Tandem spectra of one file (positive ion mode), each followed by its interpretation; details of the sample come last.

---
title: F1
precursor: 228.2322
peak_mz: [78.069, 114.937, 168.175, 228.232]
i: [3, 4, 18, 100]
annotation: [null, null, "C11H22N+ loss of C3H8O", "precursor"]
ID: Tentative composition C14H30NO+. Retention 1323 s. Collision energy 21.

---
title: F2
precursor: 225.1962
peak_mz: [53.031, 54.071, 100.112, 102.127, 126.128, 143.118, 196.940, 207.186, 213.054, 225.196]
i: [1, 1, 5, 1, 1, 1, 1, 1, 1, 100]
annotation: [null, null, "C6H14N+", "C6H16N+", "C8H16N+ loss of C5H9NO", "C7H15N2O+ loss of C6H10", null, "C13H23N2+ loss of H2O", null, "precursor"]
ID: [M+H]+ of C13H24N2O; best candidate, uncertain: Dicyclohexylurea, O=C(NC1CCCCC1)NC1CCCCC1. Retention 1324 s. Collision energy 21.
Ranked candidates for C13H24N2O [M+H]+: Dicyclohexylurea, O=C(NC1CCCCC1)NC1CCCCC1: 0.66; something else: 0.34

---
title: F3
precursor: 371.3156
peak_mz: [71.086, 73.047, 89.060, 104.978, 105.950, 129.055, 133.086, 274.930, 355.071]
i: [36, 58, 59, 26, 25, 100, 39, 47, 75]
annotation: ["C5H11+", null, null, null, null, "C6H9O3+", null, null, null]
ID: Tentative composition C22H43O4+. Retention 1324 s. Collision energy 21.

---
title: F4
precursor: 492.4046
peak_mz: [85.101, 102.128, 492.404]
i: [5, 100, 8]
annotation: ["C6H13+", "C6H16N+", "precursor"]
ID: [M+H]+ of C30H53NO4; best candidate, uncertain: CCCCCCNC(=O)CCC(C)C1CCC2C3C(O)CC4CC(O)CCC4(C)C3CC(O)C12C. Retention 1324 s. Collision energy 21.
Ranked candidates for C30H53NO4 [M+H]+: CCCCCCNC(=O)CCC(C)C1CCC2C3C(O)CC4CC(O)CCC4(C)C3CC(O)C12C: 0.51; CCCCCCNC(=O)CCC(C)C1CCC2C3C(O)C(O)C4CC(O)CCC4(C)C3CCC12C (in silico): 0.04; something else: 0.45

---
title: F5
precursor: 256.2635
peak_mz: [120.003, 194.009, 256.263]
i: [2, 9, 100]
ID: Ion formula C16H34NO+; adduct and structure open. May be an in-source fragment. The spectrum may be mixed. Retention 1325 s. Collision energy 21.

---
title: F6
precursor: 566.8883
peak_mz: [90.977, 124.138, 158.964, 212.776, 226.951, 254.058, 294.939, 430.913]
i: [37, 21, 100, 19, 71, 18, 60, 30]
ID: Likely inorganic or metal-containing ion. Retention 1325 s. Collision energy 21.

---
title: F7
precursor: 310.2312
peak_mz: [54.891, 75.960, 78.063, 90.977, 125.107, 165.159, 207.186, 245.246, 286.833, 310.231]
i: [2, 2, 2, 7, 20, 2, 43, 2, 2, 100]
annotation: [null, null, null, null, "C7H13N2+", null, "C13H23N2+", null, null, "precursor"]
ID: Tentative composition C17H32N3S+. Retention 1325 s. Collision energy 21.
Ranked candidates for C17H31N3S [M+H]+: N,N'-dicyclohexylthiomorpholine-4-carboximidamide, C1CCC(N=C(NC2CCCCC2)N2CCSCC2)CC1: 0.46; something else: 0.54

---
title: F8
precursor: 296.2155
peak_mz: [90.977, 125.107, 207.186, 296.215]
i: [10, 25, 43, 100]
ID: Tentative formulas, best first: C16H30N3S+ (64% of fragment height). If C16H30N3S+: assigned ions: 207.186 C13H23N2+, 125.107 C7H13N2+. Retention 1326 s. Collision energy 21.

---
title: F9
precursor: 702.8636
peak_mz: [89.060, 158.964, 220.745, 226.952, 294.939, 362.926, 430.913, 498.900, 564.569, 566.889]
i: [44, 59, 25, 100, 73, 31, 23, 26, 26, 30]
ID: Probably not a sample metabolite as such: salt cluster ion, C10H10O20Na11+. Retention 1326 s. Collision energy 21.

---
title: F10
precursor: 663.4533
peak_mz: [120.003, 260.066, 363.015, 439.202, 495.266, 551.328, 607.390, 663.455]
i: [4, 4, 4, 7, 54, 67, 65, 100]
annotation: [null, null, null, "C26H32O4P+", "C30H40O4P+", "C34H48O4P+", "C38H56O4P+ loss of C4H8", "precursor"]
ID: [M+H]+ of C42H63O4P; probably Tris(2,4-di-tert-butylphenyl)phosphate, CC(C)(C)c1ccc(OP(=O)(Oc2ccc(C(C)(C)C)cc2C(C)(C)C)Oc2ccc(C(C)(C)C)cc2C(C)(C)C)c(C(C)(C)C)c1 or a near isomer. Class: Organic phosphoric acids and derivatives. Retention 1326 s. Collision energy 21.
Ranked candidates for C42H63O4P [M+H]+: Tris(2,4-di-tert-butylphenyl)phosphate, CC(C)(C)c1ccc(OP(=O)(Oc2ccc(C(C)(C)C)cc2C(C)(C)C)Oc2ccc(C(C)(C)C)cc2C(C)(C)C)c(C(C)(C)C)c1: 0.39; tris(3,5-ditert-butylphenyl) phosphate, CC(C)(C)c1cc(OP(=O)(Oc2cc(C(C)(C)C)cc(C(C)(C)C)c2)Oc2cc(C(C)(C)C)cc(C(C)(C)C)c2)cc(C(C)(C)C)c1: 0.04; something else: 0.57

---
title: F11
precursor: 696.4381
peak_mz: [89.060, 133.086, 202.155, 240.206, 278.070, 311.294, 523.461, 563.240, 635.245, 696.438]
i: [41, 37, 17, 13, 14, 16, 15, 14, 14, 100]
annotation: ["C4H9O2+", "C6H13O3+", null, null, null, "C20H39O2+", null, null, null, "precursor"]
ID: Likely HO-PEG15-OH, OCCOCCOCCOCCOCCOCCOCCOCCOCCOCCOCCOCCOCCOCCOCCO (C30H62O16, [M+NH4]+). This scan alone may not settle the call. Retention 1326 s. Collision energy 21.
Ranked candidates for C30H62O16 [M+NH4]+: HO-PEG15-OH, OCCOCCOCCOCCOCCOCCOCCOCCOCCOCCOCCOCCOCCOCCOCCO: 0.78; something else: 0.22

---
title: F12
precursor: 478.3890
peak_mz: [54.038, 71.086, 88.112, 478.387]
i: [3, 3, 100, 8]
annotation: [null, null, "C5H14N+", "precursor"]
ID: Tentative composition C29H52NO4+. Class: Steroids and steroid derivatives. Retention 1326 s. Collision energy 21.

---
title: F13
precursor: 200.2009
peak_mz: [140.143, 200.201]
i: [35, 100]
annotation: ["C9H18N+ loss of C3H8O", "precursor"]
ID: Likely formula C12H25NO ([M+H]+, ion C12H26NO+). Retention 1327 s. Collision energy 21.

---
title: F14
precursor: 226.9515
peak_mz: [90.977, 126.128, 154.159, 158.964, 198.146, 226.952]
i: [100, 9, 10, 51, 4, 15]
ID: Likely inorganic or metal-containing ion. Retention 1327 s. Collision energy 21.

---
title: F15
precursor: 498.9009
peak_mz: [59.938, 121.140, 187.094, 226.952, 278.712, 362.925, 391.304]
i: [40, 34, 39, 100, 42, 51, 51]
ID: Likely inorganic or metal-containing ion. Retention 1328 s. Collision energy 21.

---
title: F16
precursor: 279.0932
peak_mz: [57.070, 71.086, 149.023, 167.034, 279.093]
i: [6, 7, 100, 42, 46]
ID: Tentative composition C18H16OP+. This spectrum alone may not be enough to confirm it. Much of the strong signal is not assigned to this ion. The spectrum may be mixed. Retention 1328 s. Collision energy 21.

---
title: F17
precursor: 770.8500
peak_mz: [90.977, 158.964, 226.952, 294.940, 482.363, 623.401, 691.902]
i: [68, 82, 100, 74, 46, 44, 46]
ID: Probably not a sample metabolite as such: salt cluster ion, C11H7O18F6Na10+. This scan alone may not settle the call. Retention 1328 s. Collision energy 21.

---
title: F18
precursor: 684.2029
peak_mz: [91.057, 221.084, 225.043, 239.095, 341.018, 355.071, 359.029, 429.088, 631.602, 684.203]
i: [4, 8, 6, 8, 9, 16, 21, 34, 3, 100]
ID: Likely siloxane background ion. Retention 1329 s. Collision energy 21.

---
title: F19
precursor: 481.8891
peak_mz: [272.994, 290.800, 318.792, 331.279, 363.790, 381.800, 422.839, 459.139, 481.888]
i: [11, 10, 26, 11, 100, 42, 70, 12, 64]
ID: Likely inorganic or metal-containing ion. The spectrum may be mixed. Retention 1330 s. Collision energy 21.

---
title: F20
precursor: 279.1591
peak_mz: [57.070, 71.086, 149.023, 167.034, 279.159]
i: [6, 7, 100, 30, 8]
annotation: ["C4H9+", "C5H11+", "C8H5O3+", "C8H7O4+", "precursor"]
ID: [M+H]+ of C16H22O4; best candidate, uncertain: MEHP, CCCCC(CC)COC(=O)c1ccccc1C(=O)O. Class: Benzene and substituted derivatives. Retention 1330 s. Collision energy 21.
Ranked candidates for C16H22O4 [M+H]+: MEHP, CCCCC(CC)COC(=O)c1ccccc1C(=O)O: 0.67; Octyl hydrogen phthalate, CCCCCCCCOC(=O)c1ccccc1C(=O)O: 0.04; something else: 0.29

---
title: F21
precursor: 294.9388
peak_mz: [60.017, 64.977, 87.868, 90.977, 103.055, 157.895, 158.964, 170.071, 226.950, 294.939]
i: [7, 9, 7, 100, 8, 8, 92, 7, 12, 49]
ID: Likely inorganic or metal-containing ion. Retention 1330 s. Collision energy 21.

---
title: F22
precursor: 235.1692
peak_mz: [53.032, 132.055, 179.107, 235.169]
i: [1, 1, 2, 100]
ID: Tentative composition C15H23O2+. Retention 1331 s. Collision energy 21.

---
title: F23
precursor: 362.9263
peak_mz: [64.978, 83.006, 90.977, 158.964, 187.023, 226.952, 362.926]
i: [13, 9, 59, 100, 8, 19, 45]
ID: Probably not a sample metabolite as such: salt cluster ion, C5H5O10Na6+. Retention 1331 s. Collision energy 21.

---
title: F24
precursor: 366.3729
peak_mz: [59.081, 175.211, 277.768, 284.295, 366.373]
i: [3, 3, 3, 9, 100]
annotation: [null, null, null, "C18H38NO+ loss of C6H10", "precursor"]
ID: Tentative composition C24H48NO+. Retention 1331 s. Collision energy 21.
Ranked candidates for C24H47NO [M+H]+: N-cyclohexyloctadecanamide, CCCCCCCCCCCCCCCCCC(=O)NC1CCCCC1: 0.14; something else: 0.86

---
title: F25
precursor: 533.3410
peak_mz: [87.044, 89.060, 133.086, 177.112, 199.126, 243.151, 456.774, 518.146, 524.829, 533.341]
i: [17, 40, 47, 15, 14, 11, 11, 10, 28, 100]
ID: No confident match or formula. Retention 1332 s. Collision energy 21.

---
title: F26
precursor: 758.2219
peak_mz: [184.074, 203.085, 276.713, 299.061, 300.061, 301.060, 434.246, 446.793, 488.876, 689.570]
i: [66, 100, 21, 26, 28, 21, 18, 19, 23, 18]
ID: Likely siloxane background ion. This scan alone may not settle the call. Retention 1332 s. Collision energy 21.

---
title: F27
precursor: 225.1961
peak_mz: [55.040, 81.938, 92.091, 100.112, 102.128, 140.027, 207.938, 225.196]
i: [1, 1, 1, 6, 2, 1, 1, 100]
annotation: [null, null, null, "C6H14N+", "C6H16N+", null, null, "precursor"]
ID: [M+H]+ of C13H24N2O; best candidate, uncertain: Dicyclohexylurea, O=C(NC1CCCCC1)NC1CCCCC1. Retention 1332 s. Collision energy 21.
Ranked candidates for C13H24N2O [M+H]+: Dicyclohexylurea, O=C(NC1CCCCC1)NC1CCCCC1: 0.52; something else: 0.48

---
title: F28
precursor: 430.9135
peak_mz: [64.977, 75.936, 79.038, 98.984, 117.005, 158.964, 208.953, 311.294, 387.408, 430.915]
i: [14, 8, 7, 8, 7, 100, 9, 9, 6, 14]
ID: Likely inorganic or metal-containing ion. The spectrum may be mixed. Retention 1332 s. Collision energy 21.

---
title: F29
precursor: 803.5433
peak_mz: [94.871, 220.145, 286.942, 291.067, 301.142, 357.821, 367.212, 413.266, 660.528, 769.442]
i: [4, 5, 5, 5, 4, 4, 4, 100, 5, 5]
annotation: [null, null, null, null, "C16H22NaO4+", null, "C20H31O6+", "C24H38NaO4+", null, null]
ID: Tentative composition C48H76NaO8+. Retention 1333 s. Collision energy 21.

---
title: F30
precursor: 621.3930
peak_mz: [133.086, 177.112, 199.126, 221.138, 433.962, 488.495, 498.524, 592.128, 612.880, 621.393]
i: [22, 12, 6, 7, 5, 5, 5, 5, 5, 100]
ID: Unassigned. Retention 1333 s. Collision energy 21.

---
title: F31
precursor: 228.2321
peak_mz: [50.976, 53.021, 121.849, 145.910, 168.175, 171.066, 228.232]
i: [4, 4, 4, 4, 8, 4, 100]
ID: Tentative composition C14H30NO+. Retention 1333 s. Collision energy 21.

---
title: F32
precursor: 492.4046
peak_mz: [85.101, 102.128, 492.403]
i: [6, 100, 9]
annotation: ["C6H13+", "C6H16N+", "precursor"]
ID: [M+H]+ of C30H53NO4; best candidate, uncertain: CCCCCCNC(=O)CCC(C)C1CCC2C3C(O)CC4CC(O)CCC4(C)C3CC(O)C12C. Retention 1333 s. Collision energy 21.
Ranked candidates for C30H53NO4 [M+H]+: CCCCCCNC(=O)CCC(C)C1CCC2C3C(O)CC4CC(O)CCC4(C)C3CC(O)C12C: 0.51; CCCCCCNC(=O)CCC(C)C1CCC2C3C(O)C(O)C4CC(O)CCC4(C)C3CCC12C (in silico): 0.04; something else: 0.45

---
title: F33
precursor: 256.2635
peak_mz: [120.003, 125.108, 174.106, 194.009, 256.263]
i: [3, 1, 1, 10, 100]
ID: Ion formula C16H34NO+; adduct and structure open. May be an in-source fragment. The spectrum may be mixed. Retention 1333 s. Collision energy 21.

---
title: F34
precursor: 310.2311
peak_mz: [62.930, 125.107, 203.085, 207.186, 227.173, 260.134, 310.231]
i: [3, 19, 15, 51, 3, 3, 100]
annotation: [null, "C7H13N2+", null, "C13H23N2+", null, null, "precursor"]
ID: [M+H]+ of C17H31N3S; best candidate, uncertain: N,N'-dicyclohexylthiomorpholine-4-carboximidamide, C1CCC(N=C(NC2CCCCC2)N2CCSCC2)CC1. This scan alone may not settle the call. Retention 1333 s. Collision energy 21.
Ranked candidates for C17H31N3S [M+H]+: N,N'-dicyclohexylthiomorpholine-4-carboximidamide, C1CCC(N=C(NC2CCCCC2)N2CCSCC2)CC1: 0.52; something else: 0.48

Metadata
Source: Homo sapiens; human cytomegalovirus
Mass spectrometer: Thermo Orbitrap Exploris 240
Material: cultured primary fibroblast cells
Method: positive mode, reversed phase C18
Strain: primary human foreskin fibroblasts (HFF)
Treatment: HCMV infection with vehicle (water)
Time: 72 hours post infection
This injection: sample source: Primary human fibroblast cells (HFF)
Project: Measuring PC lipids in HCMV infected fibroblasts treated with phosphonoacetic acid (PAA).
